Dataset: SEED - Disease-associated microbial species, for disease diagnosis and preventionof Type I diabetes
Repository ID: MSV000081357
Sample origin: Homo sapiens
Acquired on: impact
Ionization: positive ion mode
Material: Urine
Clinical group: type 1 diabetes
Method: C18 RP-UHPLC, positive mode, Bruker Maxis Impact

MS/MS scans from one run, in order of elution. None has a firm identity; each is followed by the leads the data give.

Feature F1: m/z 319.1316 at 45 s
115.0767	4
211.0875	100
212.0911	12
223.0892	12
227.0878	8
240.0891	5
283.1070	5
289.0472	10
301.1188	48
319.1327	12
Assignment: No confident match or formula.

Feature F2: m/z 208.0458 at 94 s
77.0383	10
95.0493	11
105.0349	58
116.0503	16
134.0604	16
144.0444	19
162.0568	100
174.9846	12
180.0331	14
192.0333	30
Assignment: Unknown.

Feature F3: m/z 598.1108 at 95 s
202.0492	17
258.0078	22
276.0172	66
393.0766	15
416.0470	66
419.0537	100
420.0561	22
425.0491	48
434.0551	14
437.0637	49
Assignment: Formula candidates: C21H30NO15P2+ (score 0.13, explains 100%).

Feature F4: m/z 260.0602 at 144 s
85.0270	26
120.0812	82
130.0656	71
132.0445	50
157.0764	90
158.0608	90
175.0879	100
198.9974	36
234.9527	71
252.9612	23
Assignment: Small ions: 157.0764 C10H9N2+, 130.0656 C9H8N+, 120.0812 C8H10N+.

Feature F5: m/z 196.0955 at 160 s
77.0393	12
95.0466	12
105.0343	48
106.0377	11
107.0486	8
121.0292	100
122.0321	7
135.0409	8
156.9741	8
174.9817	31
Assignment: Not annotated.

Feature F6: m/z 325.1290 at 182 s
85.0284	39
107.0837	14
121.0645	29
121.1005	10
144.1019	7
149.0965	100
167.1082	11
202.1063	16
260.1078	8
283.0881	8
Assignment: Neutral losses: C6H8O6 to 149.0965. Small ions: 149.0965 C10H13O+, 144.1019 C7H14NO2+, 85.0284 C4H5O2+.

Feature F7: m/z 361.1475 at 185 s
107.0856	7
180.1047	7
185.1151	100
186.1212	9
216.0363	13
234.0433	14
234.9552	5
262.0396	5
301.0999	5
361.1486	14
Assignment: Neutral losses: C6H8O6 to 185.1151. Small ions: 107.0856 C8H11+.

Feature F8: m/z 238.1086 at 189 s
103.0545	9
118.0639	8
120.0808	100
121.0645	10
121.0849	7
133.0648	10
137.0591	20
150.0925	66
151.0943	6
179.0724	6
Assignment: Best ion formula, uncertain: C12H16NO4+. This ion alone may not settle the call. Confidence 0.53.

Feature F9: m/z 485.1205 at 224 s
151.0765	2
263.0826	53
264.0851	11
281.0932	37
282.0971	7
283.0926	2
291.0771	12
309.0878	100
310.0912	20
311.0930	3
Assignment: Neutral losses: C6H8O6 to 309.0878. Main product ions: 309.0878 C17H13N2O4+, 263.0826 C16H11N2O2+. C23H21N2O10+; most likely C23H20N2O10 as [M+H]+. No structure assigned. Confidence 0.75.
Possible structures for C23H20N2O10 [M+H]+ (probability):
  O=C(OC1OC(C(=O)O)C(O)C(O)C1O)c1cc2c([nH]c3ccccc32)c(-c2ccc(CO)o2)n1 (in silico) 0.13
  O=C(O)c1cc2c3ccccc3n(C3OC(C(=O)O)C(O)C(O)C3O)c2c(-c2ccc(CO)o2)n1 (in silico) 0.03
  not listed 0.84

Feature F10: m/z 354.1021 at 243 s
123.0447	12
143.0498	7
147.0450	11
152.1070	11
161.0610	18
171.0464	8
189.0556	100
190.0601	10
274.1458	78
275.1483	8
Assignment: Small ions: 152.1070 C9H14NO+, 123.0447 C7H7O2+.

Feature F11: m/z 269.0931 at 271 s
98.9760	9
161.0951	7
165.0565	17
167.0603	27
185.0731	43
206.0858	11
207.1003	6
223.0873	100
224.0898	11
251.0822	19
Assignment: Neutral losses: H2O to 251.0822, CH2O2 to 223.0873.

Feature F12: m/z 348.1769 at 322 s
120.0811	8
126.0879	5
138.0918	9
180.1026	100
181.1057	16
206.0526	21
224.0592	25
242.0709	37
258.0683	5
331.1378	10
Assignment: Small ions: 138.0918 C8H12NO+, 120.0811 C8H10N+.
